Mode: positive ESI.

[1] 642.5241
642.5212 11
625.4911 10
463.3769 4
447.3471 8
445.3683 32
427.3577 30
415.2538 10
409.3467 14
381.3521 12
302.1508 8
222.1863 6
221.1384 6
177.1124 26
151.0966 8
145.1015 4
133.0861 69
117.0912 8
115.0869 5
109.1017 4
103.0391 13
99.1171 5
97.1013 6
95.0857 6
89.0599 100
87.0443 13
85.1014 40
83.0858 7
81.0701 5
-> Low-mass fragments fit 115.0869 C5H11N2O+, 103.0391 C4H7O3+, 99.1171 C7H15+, 97.1013 C7H13+, 95.0857 C7H11+, 89.0599 C4H9O2+, 87.0443 C4H7O2+, 85.1014 C6H13+, 83.0858 C6H11+. Possible markers: 89.0599 (polyethylene glycol unit). RT = 5.7 min

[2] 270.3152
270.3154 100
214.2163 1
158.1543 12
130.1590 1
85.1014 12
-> The ion is C18H40N+. RT = 5.7 min

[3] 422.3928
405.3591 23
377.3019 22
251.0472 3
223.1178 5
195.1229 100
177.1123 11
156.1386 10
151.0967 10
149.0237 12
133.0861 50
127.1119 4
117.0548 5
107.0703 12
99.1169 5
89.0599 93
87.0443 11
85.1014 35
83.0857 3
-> Low-mass fragments fit 156.1386 C9H18NO+, 107.0703 C4H11O3+, 99.1169 C7H15+, 89.0599 C4H9O2+, 87.0443 C4H7O2+, 85.1014 C6H13+. Possible markers: 89.0599 (polyethylene glycol unit). RT = 5.7 min

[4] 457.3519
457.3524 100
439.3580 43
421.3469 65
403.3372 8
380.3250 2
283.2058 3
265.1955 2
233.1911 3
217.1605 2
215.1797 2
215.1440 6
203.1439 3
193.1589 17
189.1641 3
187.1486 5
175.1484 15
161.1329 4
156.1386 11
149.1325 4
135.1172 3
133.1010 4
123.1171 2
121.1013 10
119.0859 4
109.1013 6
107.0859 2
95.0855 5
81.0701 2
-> Low-mass fragments fit 161.1329 C12H17+, 156.1386 C9H18NO+, 149.1325 C11H17+, 133.1010 C10H13+, 121.1013 C9H13+, 119.0859 C9H11+, 109.1013 C8H13+, 95.0855 C7H11+. RT = 5.8 min

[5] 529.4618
529.4616 41 (C35H61O3+ precursor)
487.4512 27 (C33H59O2+)
447.3473 5
417.3373 4 (C27H45O3+)
259.1693 4 (C17H23O2+)
235.1696 100 (C15H23O2+)
233.1902 8 (C16H25O+)
221.1177 5 (C13H17O3+)
219.1747 73 (C15H23O+)
217.1593 3
179.1068 12 (C11H15O2+)
167.0706 4 (C9H11O3+)
165.0547 7 (C9H9O3+)
163.1120 7 (C11H15O+)
149.0599 14 (C9H9O2+)
147.0442 4 (C9H7O2+)
107.0492 10 (C7H7O+)
97.1013 5 (C7H13+)
85.1014 11 (C6H13+)
83.0857 3
-> Tentative composition C35H61O3+. (p = 0.69). RT = 5.8 min.
Chance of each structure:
- CCCCCCCCCCCCCCCCCCOC(=O)CC(O)c1cc(C(C)(C)C)c(O)c(C(C)(C)C)c1 as [M+H-H2O]+, p=0.30
- CCCCCCCCCCCCCCCCCCOC(=O)C=Cc1cc(C(C)(C)C)c(O)c(C(C)(C)C)c1 as [M+H]+, p=0.12
- other, p=0.58

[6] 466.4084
449.3843 19 (C25H53O6+)
447.3466 5
431.3522 4
413.3406 3
257.2475 8
239.1491 55 (C10H23O6+)
225.1335 4
199.2057 4
195.1231 5 (C8H19O5+)
177.1123 12
151.0968 7 (C6H15O4+)
133.0860 69
117.0911 11 (C6H13O2+)
99.1169 5 (C7H15+)
97.1011 3
89.0598 100
85.1014 39 (C6H13+)
83.0858 4
-> Tentatively CCCCCCCCCCCCCCCOCCOCCOCCOCCOCCO or a related isomer (C25H52O6, [M+NH4]+). Class: Organooxygen compounds. (p = 0.53). RT = 5.8 min.
Chance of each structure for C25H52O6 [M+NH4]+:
- CCCCCCCCCCCCCCCOCCOCCOCCOCCOCCO, p=0.53
- other, p=0.47

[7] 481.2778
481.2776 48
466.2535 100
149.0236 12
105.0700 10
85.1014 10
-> Low-mass fragments fit 105.0700 C8H9+, 85.1014 C6H13+. Formula candidates: C30H41O3S+ (score 0.19, explains 94%). RT = 5.9 min

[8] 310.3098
310.3099 100 (C20H40NO+ precursor)
293.2836 16 (C20H37O+)
275.2731 15 (C20H35+)
268.2998 53 (C18H38N+)
163.1482 5 (C12H19+)
149.1327 9 (C11H17+)
142.1229 5 (C8H16NO+)
139.1119 4 (C9H15O+)
135.1169 13 (C10H15+)
128.1071 7 (C7H14NO+)
125.1326 5 (C9H17+)
125.0963 5 (C8H13O+)
123.1169 5 (C9H15+)
121.1012 10 (C9H13+)
114.0915 9 (C6H12NO+)
111.1169 15 (C8H15+)
111.0806 7 (C7H11O+)
109.1013 10 (C8H13+)
107.0857 6 (C8H11+)
100.0758 9 (C5H10NO+)
97.1013 32 (C7H13+)
97.0649 6 (C6H9O+)
95.0856 15 (C7H11+)
93.0700 5 (C7H9+)
86.0602 4 (C4H8NO+)
85.1014 9 (C6H13+)
83.0857 32 (C6H11+)
81.0701 14 (C6H9+)
-> A weak lead: FA 20:1 amide, C20H39NO, [M+H]+. (p = 0.59). RT = 5.9 min

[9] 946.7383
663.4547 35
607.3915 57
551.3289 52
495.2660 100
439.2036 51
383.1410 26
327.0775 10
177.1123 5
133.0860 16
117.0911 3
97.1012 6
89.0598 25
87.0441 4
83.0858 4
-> Low-mass fragments fit 97.1012 C7H13+, 89.0598 C4H9O2+. Possible markers: 89.0598 (polyethylene glycol unit). RT = 5.9 min

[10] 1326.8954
664.4585 29
663.4537 26
608.3953 43
607.3917 50
552.3329 36
551.3290 58
496.2694 55 (C29H38NO6+)
495.2662 100 (C37H35O+)
440.2076 24 (C25H30NO6+)
439.2034 48 (C33H27O+)
384.1444 9
383.1410 33 (C29H19O+)
327.0782 10
-> Tentative composition C72H128NO20+. This ion alone may not settle the call. (p = 0.64). RT = 5.9 min

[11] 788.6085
788.6063 5 (C40H86NO13+ precursor)
771.5834 4
447.3484 5
313.3078 5
311.2937 4 (C20H39O2+)
221.1376 4 (C10H21O5+)
177.1123 19 (C8H17O4+)
133.0860 56 (C6H13O3+)
131.0706 5 (C6H11O3+)
125.0822 12
124.0869 9
117.0912 11 (C6H13O2+)
111.1171 5 (C8H15+)
97.1013 9 (C7H13+)
89.0599 100 (C4H9O2+)
87.0443 12 (C4H7O2+)
85.1014 14 (C6H13+)
83.0858 4 (C6H11+)
-> Tentatively CCCCCCCCCCCCCCCCOCCOCCOCCOCCOCCOCCOCCOCCOCCOCCOCCOCCO or a related isomer (C40H82O13, [M+NH4]+). Class: Organooxygen compounds. (p = 0.52). RT = 5.9 min.
Chance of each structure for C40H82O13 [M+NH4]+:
- CCCCCCCCCCCCCCCCOCCOCCOCCOCCOCCOCCOCCOCCOCCOCCOCCOCCO, p=0.38
- CCCCCCCCC(CCCCCC)COCCOCCOCCOCCOCCOCCOCCOCCOCCOCCOCCOCCO, p=0.05
- CCCCCCCCCCCCC(CC)COCCOCCOCCOCCOCCOCCOCCOCCOCCOCCOCCOCCO, p=0.04
- other, p=0.53

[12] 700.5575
700.5573 5 (C36H78NO11+ precursor)
683.5309 6 (C36H75O11+)
447.3471 4
357.3368 3
313.3096 7 (C20H41O2+)
221.1387 4 (C10H21O5+)
177.1123 20 (C8H17O4+)
133.0860 60 (C6H13O3+)
131.0705 4
117.0911 9 (C6H13O2+)
111.1170 4 (C8H15+)
97.1013 7 (C7H13+)
89.0599 100 (C4H9O2+)
87.0442 8 (C4H7O2+)
85.1014 17 (C6H13+)
83.0858 5 (C6H11+)
-> Tentatively CCCCCCCCCCCCCCCCOCCOCCOCCOCCOCCOCCOCCOCCOCCOCCO or a related isomer (C36H74O11, [M+NH4]+). Class: Organooxygen compounds. (p = 0.51). RT = 5.9 min.
Chance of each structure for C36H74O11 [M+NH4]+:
- CCCCCCCCCCCCCCCCOCCOCCOCCOCCOCCOCCOCCOCCOCCOCCO, p=0.51
- other, p=0.49

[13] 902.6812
772.8190 4
447.3484 5 (C28H47O4+)
340.2928 4
339.2883 7 (C21H39O3+)
338.2826 14
240.1385 5 (C16H18NO+)
177.1123 23 (C8H17O4+)
165.9556 4
148.0050 3
137.0030 4
133.0859 66 (C6H13O3+)
117.0912 13 (C6H13O2+)
115.8842 3
111.1168 16 (C8H15+)
109.1015 8 (C8H13+)
97.1013 29 (C7H13+)
95.0855 18 (C7H11+)
89.0598 100 (C4H9O2+)
87.0442 19 (C4H7O2+)
83.0857 27 (C6H11+)
81.0701 14 (C6H9+)
-> Likely formula C46H92O15 ([M+NH4]+, ion C46H96NO15+). (p = 0.75). RT = 5.9 min.
Chance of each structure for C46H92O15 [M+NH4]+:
- CCCCCCCCC=CCCCCCCCCOCCOCCOCCOCCOCCOCCOCCOCCOCCOCCOCCOCCOCCOCCO (in silico), p=0.07
- CCCCCCCCCCCCCCCCCCCC(=O)OCCOCCOCCOCCOCCOCCOCCOCCOCCOCCOCCOCCOCCO, p=0.06
- other, p=0.87

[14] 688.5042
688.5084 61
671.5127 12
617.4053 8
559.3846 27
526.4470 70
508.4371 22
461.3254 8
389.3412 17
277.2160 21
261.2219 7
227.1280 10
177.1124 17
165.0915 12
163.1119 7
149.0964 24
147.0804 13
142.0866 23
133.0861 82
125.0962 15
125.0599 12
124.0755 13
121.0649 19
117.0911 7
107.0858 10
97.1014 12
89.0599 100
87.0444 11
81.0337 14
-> Low-mass fragments fit 149.0964 C10H13O+, 142.0866 C7H12NO2+, 125.0599 C7H9O2+, 107.0858 C8H11+, 97.1014 C7H13+, 89.0599 C4H9O2+, 87.0444 C4H7O2+, 81.0337 C5H5O+. Possible markers: 89.0599 (polyethylene glycol unit). RT = 5.9 min

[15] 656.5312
656.5300 5 (C34H74NO10+ precursor)
639.5044 9 (C34H71O10+)
447.3479 4
415.2090 9
357.3372 4
313.3091 7 (C20H41O2+)
221.1385 4
177.1123 20
149.0600 4 (C9H9O2+)
133.0860 60
117.0911 8 (C6H13O2+)
111.1170 4 (C8H15+)
107.0493 4 (C7H7O+)
97.1013 7 (C7H13+)
89.0598 100
87.0443 7 (C4H7O2+)
85.1014 17 (C6H13+)
83.0858 7 (C6H11+)
-> Tentatively CCCCCCCCCCCCCCCCOCCOCCOCCOCCOCCOCCOCCOCCOCCO or a related isomer (C34H70O10, [M+NH4]+). Class: Organooxygen compounds. (p = 0.66). RT = 5.9 min.
Chance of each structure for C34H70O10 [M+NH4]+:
- CCCCCCCCCCCCCCCCOCCOCCOCCOCCOCCOCCOCCOCCOCCO, p=0.66
- other, p=0.34

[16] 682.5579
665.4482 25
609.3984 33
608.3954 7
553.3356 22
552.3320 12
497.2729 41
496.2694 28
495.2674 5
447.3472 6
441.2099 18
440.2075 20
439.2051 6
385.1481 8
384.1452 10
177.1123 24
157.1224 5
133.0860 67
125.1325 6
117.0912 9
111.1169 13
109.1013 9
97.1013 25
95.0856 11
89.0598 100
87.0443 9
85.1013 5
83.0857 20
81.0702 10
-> Low-mass fragments fit 125.1325 C9H17+, 111.1169 C8H15+, 109.1013 C8H13+, 97.1013 C7H13+, 95.0856 C7H11+, 89.0598 C4H9O2+, 87.0443 C4H7O2+, 85.1013 C6H13+, 83.0857 C6H11+, 81.0702 C6H9+. Possible markers: 89.0598 (polyethylene glycol unit). RT = 6.0 min

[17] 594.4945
577.4678 15 (C32H65O8+)
447.3469 4
339.3248 4
327.2013 11 (C14H31O8+)
283.1748 4
221.1383 4
177.1123 20
133.0860 65
125.1325 4 (C9H17+)
123.1169 4 (C9H15+)
117.0910 5 (C6H13O2+)
111.1169 13 (C8H15+)
109.1012 7 (C8H13+)
97.1013 25 (C7H13+)
95.0856 10 (C7H11+)
89.0598 100
87.0442 4 (C4H7O2+)
85.1014 5 (C6H13+)
83.0857 21 (C6H11+)
81.0701 10 (C6H9+)
-> Tentatively CCCCCCCCC=CCCCCCCCCOCCOCCOCCOCCOCCOCCOCCO or a related isomer (C32H64O8, [M+NH4]+). Class: Organooxygen compounds. (p = 0.57). RT = 6.0 min.
Chance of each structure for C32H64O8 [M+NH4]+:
- CCCCCCCCC=CCCCCCCCCOCCOCCOCCOCCOCCOCCOCCO, p=0.57
- other, p=0.43

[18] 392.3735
375.3475 16 (C22H47O4+)
168.0375 4
167.0341 9
151.0967 57 (C6H15O4+)
150.0269 49
149.0236 100
133.0860 22
107.0704 5 (C4H11O3+)
89.0599 81
85.1014 20 (C6H13+)
-> Tentative composition C22H50NO4+. (p = 0.88). RT = 6.0 min

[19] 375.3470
203.0889 4
175.0578 6
151.0967 34 (C6H15O4+)
133.0860 20
117.0911 6 (C6H13O2+)
111.1171 7 (C8H15+)
108.0739 4
107.0704 20 (C4H11O3+)
97.1013 16 (C7H13+)
89.0599 100
85.1014 43 (C6H13+)
83.0857 13 (C6H11+)
81.0703 4
-> Tentatively 2-[2-(2-hexadecoxyethoxy)ethoxy]ethanol, CCCCCCCCCCCCCCCCOCCOCCOCCO or a related isomer (C22H46O4, [M+H]+). Class: Organooxygen compounds. (p = 0.69). RT = 6.0 min.
Chance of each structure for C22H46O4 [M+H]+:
- 2-[2-(2-hexadecoxyethoxy)ethoxy]ethanol, CCCCCCCCCCCCCCCCOCCOCCOCCO, p=0.69
- other, p=0.31

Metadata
Species: Amycolatopsis
Acquired on: Q-Exactive
Study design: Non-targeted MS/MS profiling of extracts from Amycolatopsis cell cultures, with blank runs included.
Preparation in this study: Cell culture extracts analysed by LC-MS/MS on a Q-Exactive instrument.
Material: cell culture extract
Method: Q-Exactive LC-MS/MS
Study: Amycolatopsis Extracts
